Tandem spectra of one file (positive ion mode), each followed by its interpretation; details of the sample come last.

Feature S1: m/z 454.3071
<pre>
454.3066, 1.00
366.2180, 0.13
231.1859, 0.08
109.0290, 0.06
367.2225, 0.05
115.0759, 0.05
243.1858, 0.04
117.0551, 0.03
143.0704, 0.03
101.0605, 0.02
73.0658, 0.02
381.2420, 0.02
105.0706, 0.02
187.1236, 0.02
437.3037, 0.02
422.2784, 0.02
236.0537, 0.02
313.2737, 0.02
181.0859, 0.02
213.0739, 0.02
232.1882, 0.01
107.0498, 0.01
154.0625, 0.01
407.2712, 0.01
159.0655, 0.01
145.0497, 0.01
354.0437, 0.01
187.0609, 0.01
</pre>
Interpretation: Small ions: 117.0551 C5H9O3+, 115.0759 C6H11O2+, 109.0290 C6H5O2+, 107.0498 C7H7O+, 105.0706 C8H9+, 101.0605 C5H9O2+, 73.0658 C4H9O+. No confident formula. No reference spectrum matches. tR 8.0 min.

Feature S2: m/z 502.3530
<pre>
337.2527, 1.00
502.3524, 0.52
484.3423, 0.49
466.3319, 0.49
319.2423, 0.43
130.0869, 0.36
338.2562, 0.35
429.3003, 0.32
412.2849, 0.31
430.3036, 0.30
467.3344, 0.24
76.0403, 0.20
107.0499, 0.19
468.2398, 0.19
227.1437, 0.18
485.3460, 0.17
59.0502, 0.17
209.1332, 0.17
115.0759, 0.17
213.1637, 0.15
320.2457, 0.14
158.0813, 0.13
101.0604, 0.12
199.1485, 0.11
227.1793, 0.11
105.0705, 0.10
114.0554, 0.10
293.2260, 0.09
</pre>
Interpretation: Losses from the precursor: 2 H2O to 466.3319. Small ions: 130.0869 C6H12NO2+, 115.0759 C6H11O2+, 114.0554 C5H8NO2+, 107.0499 C7H7O+, 105.0705 C8H9+, 101.0604 C5H9O2+, 76.0403 C2H6NO2+, 59.0502 C3H7O+. No confident formula. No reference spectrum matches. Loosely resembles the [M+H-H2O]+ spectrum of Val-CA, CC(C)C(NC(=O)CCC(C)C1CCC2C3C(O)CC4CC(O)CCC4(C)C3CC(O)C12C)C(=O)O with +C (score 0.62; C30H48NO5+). tR 8.1 min.

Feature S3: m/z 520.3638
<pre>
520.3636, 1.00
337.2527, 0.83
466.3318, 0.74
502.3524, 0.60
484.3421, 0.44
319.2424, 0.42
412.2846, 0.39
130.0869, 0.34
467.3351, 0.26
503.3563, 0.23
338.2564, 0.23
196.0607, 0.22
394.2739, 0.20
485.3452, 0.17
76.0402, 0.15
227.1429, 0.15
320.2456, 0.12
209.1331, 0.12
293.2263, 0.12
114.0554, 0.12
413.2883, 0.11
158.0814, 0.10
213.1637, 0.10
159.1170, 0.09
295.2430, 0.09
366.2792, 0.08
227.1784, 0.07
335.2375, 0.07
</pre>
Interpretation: Tentative composition C30H50NO6+. Another ion of the same compound would help confirm this. (p = 0.80). tR 8.1 min.
Annotated peaks: 520.3636 = C30H50NO6+ precursor; 502.3524 = C30H48NO5+ (H2O lost); 484.3421 = C30H46NO4+ (2 H2O lost); 466.3318 = C30H44NO3+ (3 H2O lost); 412.2846 = C23H40O6+•; 394.2739 = C23H38O5+•; 295.2430 = C22H31+; 227.1429 = C16H19O+; 213.1637 = C16H21+; 209.1331 = C16H17+; 196.0607 = C9H10NO4+; 159.1170 = C12H15+; 158.0814 = C7H12NO3+; 130.0869 = C6H12NO2+; 114.0554 = C5H8NO2+; 76.0402 = C2H6NO2+

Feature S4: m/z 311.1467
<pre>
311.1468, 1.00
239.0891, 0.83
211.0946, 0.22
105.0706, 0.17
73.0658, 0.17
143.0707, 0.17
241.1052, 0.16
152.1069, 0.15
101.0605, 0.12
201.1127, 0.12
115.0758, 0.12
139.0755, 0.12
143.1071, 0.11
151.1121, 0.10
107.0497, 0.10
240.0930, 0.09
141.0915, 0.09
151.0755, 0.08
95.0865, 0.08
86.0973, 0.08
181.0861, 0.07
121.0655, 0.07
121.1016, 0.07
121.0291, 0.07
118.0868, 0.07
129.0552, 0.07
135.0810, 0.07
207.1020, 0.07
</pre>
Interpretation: Ion C14H24NaO6+, likely [M+Na]+ of C14H24O6; structure open. (p = 0.75). tR 8.1 min.
Annotated peaks: 311.1468 = C14H24NaO6+ precursor; 241.1052 = C10H18NaO5+ (C4H6O lost); 239.0891 = C10H16NaO5+ (C4H8O lost); 211.0946 = C9H16NaO4+; 207.1020 = C12H15O3+; 201.1127 = C10H17O4+; 181.0861 = C10H13O3+; 151.1121 = C10H15O+; 151.0755 = C9H11O2+; 143.1071 = C8H15O2+; 141.0915 = C8H13O2+; 139.0755 = C8H11O2+; 135.0810 = C9H11O+; 129.0552 = C6H9O3+; 121.1016 = C9H13+; 121.0655 = C8H9O+; 121.0291 = C7H5O2+; 115.0758 = C6H11O2+; 107.0497 = C7H7O+; 105.0706 = C8H9+; 101.0605 = C5H9O2+; 95.0865 = C7H11+; 73.0658 = C4H9O+

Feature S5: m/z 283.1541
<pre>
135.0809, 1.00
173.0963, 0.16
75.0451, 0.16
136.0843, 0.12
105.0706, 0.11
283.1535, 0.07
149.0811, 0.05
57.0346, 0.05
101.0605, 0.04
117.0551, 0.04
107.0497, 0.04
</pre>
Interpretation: Ion C15H23O5+, likely [M+H]+ of C15H22O5; structure open. (p = 0.82). tR 8.1 min.
Annotated peaks: 283.1535 = C15H23O5+ precursor; 173.0963 = C12H13O+; 149.0811 = C6H13O4+; 135.0809 = C9H11O+; 117.0551 = C5H9O3+; 107.0497 = C7H7O+; 105.0706 = C8H9+; 101.0605 = C5H9O2+; 75.0451 = C3H7O2+; 57.0346 = C3H5O+

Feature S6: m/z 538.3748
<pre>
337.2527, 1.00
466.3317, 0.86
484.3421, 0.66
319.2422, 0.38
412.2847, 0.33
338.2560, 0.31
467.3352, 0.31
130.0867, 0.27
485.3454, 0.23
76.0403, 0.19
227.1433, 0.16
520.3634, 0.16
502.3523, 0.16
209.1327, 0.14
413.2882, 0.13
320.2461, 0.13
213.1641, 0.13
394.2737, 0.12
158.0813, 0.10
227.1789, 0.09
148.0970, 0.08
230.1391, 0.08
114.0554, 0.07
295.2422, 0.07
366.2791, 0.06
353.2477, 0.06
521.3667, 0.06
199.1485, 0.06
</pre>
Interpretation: Ion C30H52NO7+, likely [M+H]+ of C30H51NO7; structure open. Likely class: Steroids and steroid derivatives. (p = 0.87). tR 8.0 min.
Annotated peaks: 520.3634 = C30H50NO6+ (H2O lost); 502.3523 = C30H48NO5+ (2 H2O lost); 484.3421 = C30H46NO4+ (3 H2O lost); 466.3317 = C30H44NO3+ (H8O4 lost); 412.2847 = C23H40O6+•; 394.2737 = C23H38O5+•; 295.2422 = C22H31+; 230.1391 = C11H20NO4+; 227.1433 = C16H19O+; 213.1641 = C16H21+; 209.1327 = C16H17+; 199.1485 = C15H19+; 158.0813 = C7H12NO3+; 148.0970 = C6H14NO3+; 130.0867 = C6H12NO2+; 114.0554 = C5H8NO2+; 76.0403 = C2H6NO2+

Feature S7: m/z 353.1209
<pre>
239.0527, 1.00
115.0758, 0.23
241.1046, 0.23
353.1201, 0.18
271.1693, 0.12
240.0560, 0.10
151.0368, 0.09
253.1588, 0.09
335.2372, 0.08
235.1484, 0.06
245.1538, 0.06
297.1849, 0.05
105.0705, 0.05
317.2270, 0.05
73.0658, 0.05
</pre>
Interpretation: Tentative composition C15H22NaO8+. (p = 0.53). tR 8.1 min.
Annotated peaks: 353.1201 = C15H22NaO8+ precursor; 241.1046 = C10H18NaO5+; 239.0527 = C9H12NaO6+; 151.0368 = C6H8NaO3+; 115.0758 = C6H11O2+; 105.0705 = C8H9+; 73.0658 = C4H9O+

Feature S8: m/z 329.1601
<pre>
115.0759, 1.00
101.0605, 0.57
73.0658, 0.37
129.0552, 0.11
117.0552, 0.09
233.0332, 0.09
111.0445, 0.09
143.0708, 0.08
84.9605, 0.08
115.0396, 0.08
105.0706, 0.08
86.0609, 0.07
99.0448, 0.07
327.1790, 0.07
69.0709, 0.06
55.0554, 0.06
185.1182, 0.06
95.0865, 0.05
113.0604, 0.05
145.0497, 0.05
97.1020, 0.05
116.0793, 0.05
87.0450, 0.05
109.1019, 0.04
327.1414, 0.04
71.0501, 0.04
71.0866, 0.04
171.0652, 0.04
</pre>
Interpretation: Tentative composition C16H25O7+. This scan alone may not settle the call. (p = 0.57). tR 8.0 min.
Annotated peaks: 185.1182 = C10H17O3+; 171.0652 = C8H11O4+; 145.0497 = C6H9O4+; 129.0552 = C6H9O3+; 117.0552 = C5H9O3+; 115.0759 = C6H11O2+; 115.0396 = C5H7O3+; 113.0604 = C6H9O2+; 111.0445 = C6H7O2+; 109.1019 = C8H13+; 105.0706 = C8H9+; 101.0605 = C5H9O2+; 99.0448 = C5H7O2+; 97.1020 = C7H13+; 95.0865 = C7H11+; 87.0450 = C4H7O2+; 73.0658 = C4H9O+; 71.0866 = C5H11+; 71.0501 = C4H7O+; 69.0709 = C5H9+; 55.0554 = C4H7+

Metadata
Organism: Fusarium fujikuroi
Acquired on: Q Exactive
Sample: treatment: unconditioned medium control; medium: high-nitrogen ICI medium (60 mM NH4NO3); material: culture extract
Data set: Fusarium
Accession: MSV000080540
